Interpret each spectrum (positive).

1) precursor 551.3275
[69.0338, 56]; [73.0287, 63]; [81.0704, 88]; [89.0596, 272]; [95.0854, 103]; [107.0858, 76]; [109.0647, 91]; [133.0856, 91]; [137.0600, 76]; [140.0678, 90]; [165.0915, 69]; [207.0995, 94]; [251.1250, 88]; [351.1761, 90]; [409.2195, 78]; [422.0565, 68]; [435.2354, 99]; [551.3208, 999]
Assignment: By mass alone: 107.0858 C8H11+, 95.0854 C7H11+, 89.0596 C4H9O2+, 81.0704 C6H9+, 73.0287 C3H5O2+. Commonly read as 89.0596 (polyethylene glycol unit), though other structures fit. Retention 165 s.

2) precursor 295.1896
[69.0339, 74] = C4H5O+; [71.0495, 118] = C4H7O+; [81.0701, 60] = C6H9+; [95.0856, 129] = C7H11+; [121.1011, 132] = C9H13+ (C8H14O4 lost); [123.0805, 62] = C8H11O+ (C9H16O3 lost); [125.0596, 245] = C7H9O2+ (C10H18O2 lost); [127.1118, 215] = C8H15O+ (C9H12O3 lost); [135.1169, 62] = C10H15+ (C7H12O4 lost); [155.1065, 96] = C9H15O2+ (C8H12O2 lost); [163.1117, 145] = C11H15O+ (C6H12O3 lost); [181.1224, 113] = C11H17O2+ (C6H10O2 lost); [191.1066, 144] = C12H15O2+ (C5H12O2 lost); [209.1173, 999] = C12H17O3+ (C5H10O lost); [210.1207, 153]; [271.0851, 62]; [277.1794, 83] = C17H25O3+ (H2O lost); [295.1888, 124] = C17H27O4+ (precursor)
Assignment: Likely formula C17H26O4 ([M+H]+, ion C17H27O4+). Retention 165 s.

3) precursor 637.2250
[96.0693, 29]; [99.0434, 26] = C5H7O2+; [102.0419, 24]; [361.0159, 31] = C14H10NaO10+; [425.1206, 110]; [440.1435, 549] = C22H25NaO8+•; [441.1485, 138]; [637.2249, 999] = C32H38NaO12+ (precursor)
Assignment: Tentatively COc1ccc(C(O)C(CO)Oc2c(OC)cc(C3OCC4C(c5cc(OC)c(O)c(OC)c5)OCC34)cc2OC)cc1O or a related isomer (C32H38O12, [M+Na]+). Retention 165 s.
Ranked candidates for C32H38O12 [M+Na]+: 30% buddlenol C, COc1cc(C(O)C(CO)Oc2c(OC)cc(C3OCC4C(c5cc(OC)c(O)c(OC)c5)OCC34)cc2OC)ccc1O; 11% COc1cc(C(O)C(OC)Oc2c(OC)cc(C3OCC4C(c5cc(OC)c(O)c(OC)c5)OCC34)cc2OC)ccc1O; 7% COc1cc(C2OCC3C(c4cc(OC)c(OC(CO)C(O)c5cccc(O)c5OC)c(OC)c4)OCC23)cc(OC)c1O; 7% COc1ccc(C(O)C(CO)Oc2c(OC)cc(C3OCC4C(c5cc(OC)c(O)c(OC)c5)OCC34)cc2OC)cc1O; 3% COc1cc(C(O)C(CO)Oc2c(OC)cc(C3OC(c4cc(OC)c(O)c(OC)c4)C4COCC34)cc2OC)ccc1O; 42% not listed

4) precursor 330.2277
[71.0494, 86] = C4H7O+; [81.0700, 87] = C6H9+; [95.0857, 129] = C7H11+; [109.1013, 114] = C8H13+; [121.1012, 104] = C9H13+; [123.0803, 105] = C8H11O+; [125.0598, 119] = C7H9O2+; [127.1118, 139] = C8H15O+; [130.1227, 164]; [141.0910, 83] = C8H13O2+ (C9H19NO3 lost); [144.1383, 679]; [155.1070, 90] = C9H15O2+ (C8H17NO3 lost); [191.1061, 93]; [209.1172, 999]; [210.1207, 136]; [277.1804, 134] = C17H25O3+ (2 H2O + NH3 lost); [295.1901, 611] = C17H27O4+ (H2O + NH3 lost); [296.1927, 125]
Assignment: The ion is C17H32NO5+. Retention 166 s.

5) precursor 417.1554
[71.0494, 293] = C4H7O+; [74.0967, 155]; [95.0858, 215] = C7H11+; [99.0441, 859] = C5H7O2+; [109.0650, 168] = C7H9O+; [111.0805, 186] = C7H11O+; [119.0856, 141] = C9H11+; [123.0803, 383] = C8H11O+; [125.0959, 211] = C8H13O+; [153.0911, 137] = C9H13O2+; [167.0703, 999] = C9H11O3+; [173.0600, 184] = C11H9O2+; [175.0965, 144] = C8H15O4+; [181.0496, 642] = C9H9O4+; [191.0705, 451] = C11H11O3+; [213.1123, 488] = C11H17O4+; [399.1983, 166]; [417.1525, 182] = C22H25O8+ (precursor)
Assignment: The ion is C22H25O8+. A better scan would help confirm this. Retention 166 s.

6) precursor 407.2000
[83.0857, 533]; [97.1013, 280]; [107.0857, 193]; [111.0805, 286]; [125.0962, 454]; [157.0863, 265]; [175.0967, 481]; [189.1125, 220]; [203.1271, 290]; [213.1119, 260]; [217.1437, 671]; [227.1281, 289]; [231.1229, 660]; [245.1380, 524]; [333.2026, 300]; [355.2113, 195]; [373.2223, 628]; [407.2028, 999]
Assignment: By mass alone: 107.0857 C8H11+, 97.1013 C7H13+, 83.0857 C6H11+. Retention 167 s.

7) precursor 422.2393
[83.0857, 400] = C6H11+; [97.1012, 219] = C7H13+; [111.0804, 214] = C7H11O+; [123.0416, 345]; [125.0961, 408] = C8H13O+; [143.0704, 465] = C7H11O3+; [175.0966, 309] = C8H15O4+; [189.1120, 379] = C9H17O4+; [199.0964, 307] = C10H15O4+; [213.1121, 840] = C11H17O4+; [217.1073, 425] = C10H17O5+; [227.1279, 999] = C12H19O4+ (C7H17NO5 lost); [229.1434, 302] = C12H21O4+ (C7H15NO5 lost); [231.1228, 363] = C11H19O5+ (C8H17NO4 lost); [245.1382, 474] = C12H21O5+ (C7H15NO4 lost); [269.1745, 329] = C15H25O4+ (C4H11NO5 lost); [387.2011, 845] = C19H31O8+ (H2O + NH3 lost); [388.2042, 238]
Assignment: Tentative composition C19H36NO9+. Retention 167 s.

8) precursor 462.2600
[59.0497, 509] = C3H7O+; [85.0651, 237] = C5H9O+; [95.0855, 441] = C7H11+; [97.1010, 424] = C7H13+; [99.0442, 694] = C5H7O2+; [107.0854, 516] = C8H11+; [109.0647, 457] = C7H9O+; [109.1012, 370] = C8H13+; [121.1011, 367] = C9H13+; [123.0802, 643] = C8H11O+; [125.0962, 999] = C8H13O+; [133.0645, 816] = C9H9O+; [135.0803, 354] = C9H11O+; [143.1070, 432] = C8H15O2+; [149.0597, 240] = C9H9O2+; [151.0746, 389] = C9H11O2+; [213.1123, 603] = C11H17O4+; [227.1279, 244] = C12H19O4+
Assignment: Tentative composition C22H37N3NaO6+. This spectrum alone may not be enough to confirm it. Retention 167 s.

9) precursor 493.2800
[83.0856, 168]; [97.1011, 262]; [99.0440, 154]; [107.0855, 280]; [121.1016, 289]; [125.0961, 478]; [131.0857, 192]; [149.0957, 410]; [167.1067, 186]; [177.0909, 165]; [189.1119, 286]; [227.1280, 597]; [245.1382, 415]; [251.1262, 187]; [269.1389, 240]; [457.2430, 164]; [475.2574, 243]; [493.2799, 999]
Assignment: By mass alone: 131.0857 C10H11+, 121.1016 C9H13+, 107.0855 C8H11+, 97.1011 C7H13+, 83.0856 C6H11+. Tentative formulas, best first: C27H41O8+ (91% of fragment height). Retention 167 s.

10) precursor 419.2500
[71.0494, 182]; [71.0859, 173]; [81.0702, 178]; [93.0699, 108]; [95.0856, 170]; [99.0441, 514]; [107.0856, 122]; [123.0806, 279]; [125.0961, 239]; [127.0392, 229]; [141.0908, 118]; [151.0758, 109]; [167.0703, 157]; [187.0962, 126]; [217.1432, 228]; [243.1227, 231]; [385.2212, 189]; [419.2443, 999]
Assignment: By mass alone: 107.0856 C8H11+, 95.0856 C7H11+, 93.0699 C7H9+, 81.0702 C6H9+, 71.0859 C5H11+. Tentative formulas, best first: C18H35N4O7+ (100% of fragment height). Retention 167 s.

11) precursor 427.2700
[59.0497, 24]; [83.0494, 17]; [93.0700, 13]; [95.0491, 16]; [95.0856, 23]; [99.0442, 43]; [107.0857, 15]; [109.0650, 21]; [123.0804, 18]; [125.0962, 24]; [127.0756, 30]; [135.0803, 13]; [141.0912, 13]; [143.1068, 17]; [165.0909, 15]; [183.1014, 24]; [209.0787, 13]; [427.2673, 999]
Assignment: By mass alone: 107.0857 C8H11+, 95.0856 C7H11+, 93.0700 C7H9+, 59.0497 C3H7O+. Retention 168 s.

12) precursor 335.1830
[69.0339, 11] = C4H5O+; [81.0700, 17] = C6H9+; [85.0649, 16] = C5H9O+; [95.0855, 26] = C7H11+; [97.0649, 16] = C6H9O+; [99.0442, 11] = C5H7O2+; [107.0855, 20] = C8H11+; [109.0648, 19] = C7H9O+; [123.0800, 21] = C8H11O+; [123.1168, 15] = C9H15+; [125.0961, 27] = C8H13O+; [135.0800, 14] = C9H11O+; [151.0755, 8] = C9H11O2+ (C8H17NaO3 lost); [271.0855, 15]; [277.1430, 24]; [277.1772, 46] = C15H26NaO3+ (C2H2O2 lost); [317.1743, 16] = C17H26NaO4+ (H2O lost); [335.1829, 999] = C17H28NaO5+ (precursor)
Assignment: Tentative composition C17H28NaO5+. A better scan would help confirm this. Retention 168 s.

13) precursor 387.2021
[55.0548, 269] = C4H7+; [69.0702, 510] = C5H9+; [74.0967, 392]; [79.0545, 245] = C6H7+; [81.0702, 239] = C6H9+; [83.0493, 336] = C5H7O+; [83.0857, 477] = C6H11+; [97.0648, 302] = C6H9O+; [97.1013, 626] = C7H13+; [99.0441, 285] = C5H7O2+; [107.0855, 312] = C8H11+; [111.0805, 258] = C7H11O+; [125.0597, 261] = C7H9O2+; [125.0961, 886] = C8H13O+; [143.0702, 999] = C7H11O3+; [189.1124, 478] = C9H17O4+ (C10H14O4 lost); [227.1279, 399] = C12H19O4+ (C7H12O4 lost); [387.2064, 486]
Assignment: Likely formula C19H30O8 ([M+H]+, ion C19H31O8+). A better scan would help confirm this. Retention 168 s.

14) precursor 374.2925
[55.0548, 403] = C4H7+; [69.0703, 196] = C5H9+; [79.0545, 151] = C6H7+; [83.0857, 999] = C6H11+; [93.0698, 169] = C7H9+; [97.1013, 497] = C7H13+; [107.0856, 300] = C8H11+; [111.0806, 415] = C7H11O+; [125.0961, 710] = C8H13O+; [129.0913, 185] = C7H13O2+; [155.1064, 166] = C9H15O2+; [169.1227, 166] = C10H17O2+; [175.0967, 404] = C8H15O4+ (C12H25NO lost); [189.1119, 218] = C9H17O4+ (C11H23NO lost); [211.1689, 180] = C13H23O2+ (C7H17NO3 lost); [245.1373, 186] = C12H21O5+ (C8H19N lost); [293.2104, 290] = C18H29O3+ (C2H11NO2 lost); [311.2206, 305] = C18H31O4+ (C2H9NO lost)
Assignment: Likely formula C20H36O5 ([M+NH4]+, ion C20H40NO5+). Retention 168 s.

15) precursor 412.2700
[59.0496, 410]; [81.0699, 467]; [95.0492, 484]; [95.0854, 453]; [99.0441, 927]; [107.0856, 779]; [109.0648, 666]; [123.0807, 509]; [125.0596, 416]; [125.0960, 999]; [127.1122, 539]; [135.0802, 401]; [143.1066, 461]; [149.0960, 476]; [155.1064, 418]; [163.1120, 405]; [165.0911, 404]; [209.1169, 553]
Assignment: Tentative formulas, best first: C22H38NO6+ (100% of fragment height). Assuming C22H38NO6+: fragments: 209.1169 C12H17O3+, 165.0911 C10H13O2+, 163.1120 C11H15O+, 155.1064 C9H15O2+, 149.0960 C10H13O+, 143.1066 C8H15O2+, 135.0802 C9H11O+, 127.1122 C8H15O+, 125.0960 C8H13O+, 125.0596 C7H9O2+, 123.0807 C8H11O+, 109.0648 C7H9O+, 107.0856 C8H11+, 99.0441 C5H7O2+, 95.0854 C7H11+, 95.0492 C6H7O+, 81.0699 C6H9+, 59.0496 C3H7O+. Retention 168 s.

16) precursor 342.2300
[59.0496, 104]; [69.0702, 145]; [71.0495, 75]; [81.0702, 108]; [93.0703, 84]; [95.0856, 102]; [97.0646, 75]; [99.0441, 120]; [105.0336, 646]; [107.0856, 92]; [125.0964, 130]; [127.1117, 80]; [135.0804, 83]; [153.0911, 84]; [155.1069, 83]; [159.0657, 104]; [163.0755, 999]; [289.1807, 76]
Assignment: By mass alone: 107.0856 C8H11+, 95.0856 C7H11+, 93.0703 C7H9+, 81.0702 C6H9+, 69.0702 C5H9+, 59.0496 C3H7O+. Retention 169 s.

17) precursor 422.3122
[67.0546, 248] = C5H7+; [81.0700, 248] = C6H9+; [93.0699, 199] = C7H9+; [95.0855, 136] = C7H11+; [109.1012, 295] = C8H13+; [123.0416, 139]; [125.0962, 128] = C8H13O+; [149.1326, 199] = C11H17+; [159.1168, 180] = C12H15+; [173.1173, 287] = C9H17O3+; [177.1274, 205] = C12H17O+; [227.1280, 190] = C12H19O4+ (C9H25NO3 lost); [229.1435, 999] = C12H21O4+ (C9H23NO3 lost); [230.1469, 140]; [269.1745, 785]; [270.1778, 154]; [277.2156, 206] = C18H29O2+ (C3H15NO5 lost); [351.2533, 197] = C21H35O4+ (H9NO3 lost)
Assignment: Probably MG 18:1;O3, C21H40O7, as [M+NH4]+. Retention 169 s.

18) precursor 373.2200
[55.0548, 450] = C4H7+; [69.0702, 216] = C5H9+; [79.0545, 149] = C6H7+; [83.0857, 999] = C6H11+; [93.0699, 243] = C7H9+; [97.1012, 561] = C7H13+; [99.0440, 177] = C5H7O2+; [107.0856, 307] = C8H11+; [111.0805, 543] = C7H11O+; [125.0961, 827] = C8H13O+; [129.0910, 303] = C7H13O2+; [139.0753, 137] = C8H11O2+; [143.1066, 160] = C8H15O2+; [157.0860, 170] = C8H13O3+; [175.0970, 279] = C8H15O4+ (C11H18O3 lost); [189.1120, 311] = C9H17O4+ (C10H16O3 lost); [245.1377, 273] = C12H21O5+ (C7H12O2 lost); [373.2216, 271] = C19H33O7+ (precursor)
Assignment: Likely formula C19H32O7 ([M+H]+, ion C19H33O7+). Retention 170 s.

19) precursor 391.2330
[55.0547, 169] = C4H7+; [71.0858, 155] = C5H11+; [83.0857, 573] = C6H11+; [97.1012, 336] = C7H13+; [107.0855, 143] = C8H11+; [111.0805, 304] = C7H11O+; [125.0961, 443] = C8H13O+; [129.0910, 173] = C7H13O2+; [149.0234, 999] = C8H5O3+; [175.0966, 280] = C8H15O4+; [189.1122, 264] = C9H17O4+; [213.1120, 158] = C11H17O4+ (C8H18O4 lost); [217.1432, 163] = C11H21O4+ (C8H14O4 lost); [227.1277, 186] = C12H19O4+ (C7H16O4 lost); [231.1225, 171] = C11H19O5+ (C8H16O3 lost); [245.1380, 351] = C12H21O5+ (C7H14O3 lost); [355.2126, 148] = C19H31O6+ (2 H2O lost); [373.2230, 493] = C19H33O7+ (H2O lost)
Assignment: Tentative composition C19H35O8+. Retention 170 s.

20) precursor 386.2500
[81.0701, 440] = C6H9+; [93.0699, 352] = C7H9+; [95.0854, 323] = C7H11+; [99.0439, 423] = C5H7O2+; [107.0856, 477] = C8H11+; [109.0646, 353] = C7H9O+; [109.1010, 348] = C8H13+; [111.0803, 369] = C7H11O+; [125.0961, 434] = C8H13O+; [137.0596, 400] = C8H9O2+; [149.0963, 361] = C10H13O+; [167.1067, 374] = C10H15O2+; [183.1016, 504] = C10H15O3+; [209.1173, 468] = C12H17O3+ (C8H19NO3 lost); [293.1744, 493] = C17H25O4+ (C3H11NO2 lost); [333.2052, 384] = C20H29O4+ (2 H2O + NH3 lost); [351.2170, 999] = C20H31O5+ (H2O + NH3 lost); [352.2202, 324]
Assignment: Likely formula C20H32O6 ([M+NH4]+, ion C20H36NO6+). Retention 171 s.

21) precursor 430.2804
[71.0494, 451] = C4H7O+; [81.0700, 512] = C6H9+; [83.0493, 452] = C5H7O+; [85.0649, 430] = C5H9O+; [99.0441, 717] = C5H7O2+; [107.0855, 761] = C8H11+; [109.0648, 433] = C7H9O+; [123.0805, 535] = C8H11O+; [125.0961, 999] = C8H13O+; [127.0751, 491] = C7H11O2+; [127.1114, 408] = C8H15O+; [143.1067, 517] = C8H15O2+; [149.0964, 447] = C10H13O+; [153.0913, 559] = C9H13O2+; [167.1059, 448] = C10H15O2+; [183.1011, 450] = C10H15O3+; [209.1161, 420] = C12H17O3+; [377.2314, 634] = C22H33O5+ (2 H2O + NH3 lost)
Assignment: Likely formula C22H36O7 ([M+NH4]+, ion C22H40NO7+). Retention 172 s.

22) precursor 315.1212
[81.0701, 20]; [105.0335, 157] = C7H5O+ benzoyl; [123.0805, 23]; [123.1167, 24]; [141.0910, 21]; [149.0598, 999] = C9H9O2+ (C9H10O3 lost); [150.0631, 106]
Assignment: [M+H]+ of C18H18O5, probably Diethylene glycol dibenzoate, O=C(OCCOCCOC(=O)c1ccccc1)c1ccccc1. Retention 172 s.
Ranked candidates for C18H18O5 [M+H]+: 84% Diethylene glycol dibenzoate, O=C(OCCOCCOC(=O)c1ccccc1)c1ccccc1; 16% not listed

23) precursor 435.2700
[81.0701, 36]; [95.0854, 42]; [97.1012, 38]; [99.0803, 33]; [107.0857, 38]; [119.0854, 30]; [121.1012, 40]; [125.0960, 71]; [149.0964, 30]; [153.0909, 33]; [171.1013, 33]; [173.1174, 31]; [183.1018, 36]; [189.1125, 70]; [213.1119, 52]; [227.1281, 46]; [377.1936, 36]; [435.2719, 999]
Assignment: By mass alone: 121.1012 C9H13+, 119.0854 C9H11+, 107.0857 C8H11+, 97.1012 C7H13+, 95.0854 C7H11+, 81.0701 C6H9+. Tentative formulas, best first: C20H39N2O8+ (96% of fragment height). Retention 172 s.

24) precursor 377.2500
[55.0548, 314] = C4H7+; [69.0703, 178] = C5H9+; [81.0701, 241] = C6H9+; [83.0854, 215] = C6H11+; [85.0650, 162] = C5H9O+; [93.0698, 172] = C7H9+; [95.0855, 264] = C7H11+; [97.1011, 565] = C7H13+; [99.0441, 181] = C5H7O2+; [107.0855, 446] = C8H11+; [111.0805, 175] = C7H11O+; [123.0803, 187] = C8H11O+; [125.0961, 999] = C8H13O+; [143.1067, 263] = C8H15O2+; [153.0910, 205] = C9H13O2+; [155.1070, 199] = C9H15O2+; [217.1432, 564] = C11H21O4+ (C8H16O3 lost); [359.2434, 633] = C19H35O6+ (H2O lost)
Assignment: Tentative composition C19H37O7+. Retention 172 s.

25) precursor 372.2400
[71.0495, 431] = C4H7O+; [81.0700, 756] = C6H9+; [95.0855, 625] = C7H11+; [97.0649, 385] = C6H9O+; [99.0440, 999] = C5H7O2+; [107.0857, 429] = C8H11+; [109.0648, 517] = C7H9O+; [111.0802, 363] = C7H11O+; [123.0803, 386] = C8H11O+; [125.0961, 695] = C8H13O+; [127.0752, 450] = C7H11O2+; [127.1118, 518] = C8H15O+; [149.0960, 434] = C10H13O+; [153.0912, 379] = C9H13O2+; [155.1071, 566] = C9H15O2+; [163.1120, 370] = C11H15O+; [291.1946, 639] = C18H27O3+ (CH7NO3 lost); [309.2052, 725] = C18H29O4+ (CH5NO2 lost)
Assignment: Tentative composition C19H34NO6+. Retention 173 s.

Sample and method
MS platform: Q Exactive
Run type: blank
Method: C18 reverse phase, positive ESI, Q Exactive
